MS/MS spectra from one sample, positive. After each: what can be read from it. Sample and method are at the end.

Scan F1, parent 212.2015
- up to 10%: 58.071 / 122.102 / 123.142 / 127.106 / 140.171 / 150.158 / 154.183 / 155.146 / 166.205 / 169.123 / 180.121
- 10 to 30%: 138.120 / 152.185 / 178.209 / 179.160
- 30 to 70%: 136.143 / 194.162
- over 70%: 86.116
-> Best ion formula, uncertain: C13H26NO+. Much of the strong signal is not assigned to this ion. tR 1502 s.

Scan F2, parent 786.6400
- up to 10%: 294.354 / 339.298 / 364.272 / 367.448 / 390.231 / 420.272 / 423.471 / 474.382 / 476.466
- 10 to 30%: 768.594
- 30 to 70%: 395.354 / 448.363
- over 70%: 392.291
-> Ion formula C45H89NO7P+; adduct and structure open. tR 1502 s.

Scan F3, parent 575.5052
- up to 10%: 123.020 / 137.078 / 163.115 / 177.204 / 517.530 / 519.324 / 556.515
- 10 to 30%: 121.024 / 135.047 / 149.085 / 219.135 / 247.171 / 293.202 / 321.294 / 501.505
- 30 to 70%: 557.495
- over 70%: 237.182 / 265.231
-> Fragments: 557.495 C37H65O3+, 501.505 C35H65O+. Best ion formula, uncertain: C37H67O4+. Much of the strong signal is not assigned to this ion. tR 1497 s.

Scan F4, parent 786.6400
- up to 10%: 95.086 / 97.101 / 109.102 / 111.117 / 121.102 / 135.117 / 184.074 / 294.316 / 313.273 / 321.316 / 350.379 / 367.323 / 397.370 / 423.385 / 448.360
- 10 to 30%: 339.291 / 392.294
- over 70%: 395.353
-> Peaks explained: 395.353 C25H47O3+, 392.294 C20H43NO4P+, 339.291 C21H39O3+. Tentatively the lipid PE O-40:2 (C45H88NO7P, [M+H]+). tR 1502 s.

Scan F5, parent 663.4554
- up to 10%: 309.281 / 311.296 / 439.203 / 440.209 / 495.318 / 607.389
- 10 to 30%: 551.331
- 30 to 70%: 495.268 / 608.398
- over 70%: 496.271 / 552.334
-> Assigned ions: 551.331 C34H48O4P+, 495.268 C30H40O4P+, 439.203 C26H32O4P+. [M+H]+ of C42H63O4P, probably Tris(2,4-di-tert-butylphenyl)phosphate, CC(C)(C)c1ccc(OP(=O)(Oc2ccc(C(C)(C)C)cc2C(C)(C)C)Oc2ccc(C(C)(C)C)cc2C(C)(C)C)c(C(C)(C)C)c1. tR 1499 s.

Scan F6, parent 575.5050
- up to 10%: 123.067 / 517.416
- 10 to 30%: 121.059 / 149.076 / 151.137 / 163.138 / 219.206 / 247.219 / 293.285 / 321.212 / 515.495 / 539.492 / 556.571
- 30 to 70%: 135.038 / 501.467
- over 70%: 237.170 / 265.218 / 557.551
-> Best ion formula, uncertain: C37H67O4+. Much of the strong signal is not assigned to this ion. tR 1513 s.

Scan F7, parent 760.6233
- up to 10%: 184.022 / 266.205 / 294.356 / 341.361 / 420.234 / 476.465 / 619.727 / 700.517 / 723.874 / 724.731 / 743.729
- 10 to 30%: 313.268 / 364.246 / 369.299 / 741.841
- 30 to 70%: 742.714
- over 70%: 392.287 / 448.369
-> Best ion formula, uncertain: C43H87NO7P+. tR 1500 s.

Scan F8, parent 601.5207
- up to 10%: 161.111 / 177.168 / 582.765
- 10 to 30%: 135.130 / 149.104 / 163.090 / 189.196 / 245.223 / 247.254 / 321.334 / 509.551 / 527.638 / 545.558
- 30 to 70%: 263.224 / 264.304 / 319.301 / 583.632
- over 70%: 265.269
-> Best ion formula, uncertain: C39H69O4+. Much of the strong signal is not assigned to this ion. tR 1504 s.

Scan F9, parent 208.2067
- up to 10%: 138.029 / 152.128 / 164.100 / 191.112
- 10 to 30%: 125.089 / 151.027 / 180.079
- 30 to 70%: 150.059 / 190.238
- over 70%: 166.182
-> Best ion formula, uncertain: C14H26N+. Much of the strong signal is not assigned to this ion. tR 1510 s.

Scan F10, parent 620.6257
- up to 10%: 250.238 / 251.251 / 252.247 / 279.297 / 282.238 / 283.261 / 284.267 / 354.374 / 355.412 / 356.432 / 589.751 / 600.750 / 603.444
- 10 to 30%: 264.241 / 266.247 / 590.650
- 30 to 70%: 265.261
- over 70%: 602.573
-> Best ion formula, uncertain: C41H80NO2+. The selected precursor is its M+2 isotope peak. tR 1509 s.

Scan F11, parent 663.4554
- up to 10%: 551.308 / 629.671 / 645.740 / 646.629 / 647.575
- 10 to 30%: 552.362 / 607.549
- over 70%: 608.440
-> [M+H]+ of C42H63O4P, probably Tris(2,4-di-tert-butylphenyl)phosphate, CC(C)(C)c1ccc(OP(=O)(Oc2ccc(C(C)(C)C)cc2C(C)(C)C)Oc2ccc(C(C)(C)C)cc2C(C)(C)C)c(C(C)(C)C)c1. Class: Organic phosphoric acids and derivatives. This scan alone may not settle the call. tR 1500 s.
Candidates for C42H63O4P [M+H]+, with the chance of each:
Tris(2,4-di-tert-butylphenyl)phosphate, CC(C)(C)c1ccc(OP(=O)(Oc2ccc(C(C)(C)C)cc2C(C)(C)C)Oc2ccc(C(C)(C)C)cc2C(C)(C)C)c(C(C)(C)C)c1 0.77
other 0.23

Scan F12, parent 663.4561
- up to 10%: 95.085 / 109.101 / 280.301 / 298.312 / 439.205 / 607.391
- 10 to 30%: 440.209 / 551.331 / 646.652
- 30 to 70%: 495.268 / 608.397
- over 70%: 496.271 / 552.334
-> [M+H]+ of C42H63O4P, probably Tris(2,4-di-tert-butylphenyl)phosphate, CC(C)(C)c1ccc(OP(=O)(Oc2ccc(C(C)(C)C)cc2C(C)(C)C)Oc2ccc(C(C)(C)C)cc2C(C)(C)C)c(C(C)(C)C)c1. tR 1509 s.

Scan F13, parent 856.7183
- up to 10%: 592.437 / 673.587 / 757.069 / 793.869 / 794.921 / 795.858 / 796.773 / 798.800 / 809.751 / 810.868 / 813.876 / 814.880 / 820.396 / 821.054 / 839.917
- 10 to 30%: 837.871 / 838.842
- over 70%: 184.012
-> Best ion formula, uncertain: C50H99NO7P+. This scan alone may not settle the call. tR 1503 s.

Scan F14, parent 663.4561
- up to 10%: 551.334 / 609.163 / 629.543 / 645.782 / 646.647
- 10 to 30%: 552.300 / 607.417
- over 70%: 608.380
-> Ion formula C42H64O4P+; adduct and structure open. This scan alone may not settle the call. Much of the strong signal is not assigned to this ion. tR 1509 s.

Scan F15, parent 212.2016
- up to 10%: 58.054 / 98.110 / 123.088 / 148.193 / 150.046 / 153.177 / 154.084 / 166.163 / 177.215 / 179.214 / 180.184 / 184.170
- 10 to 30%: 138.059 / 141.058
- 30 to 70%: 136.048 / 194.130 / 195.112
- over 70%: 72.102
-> Best ion formula, uncertain: C13H26NO+. This scan alone may not settle the call. Much of the strong signal is not assigned to this ion. tR 1510 s.

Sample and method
Species: Homo sapiens
MS platform: LTQ Orbitrap Velos
Time: 24 h
Treatment: SARS-CoV-2 infection (USA-WA1/2020)
Strain: HEK293T-ACE2
Material: cells
Dataset: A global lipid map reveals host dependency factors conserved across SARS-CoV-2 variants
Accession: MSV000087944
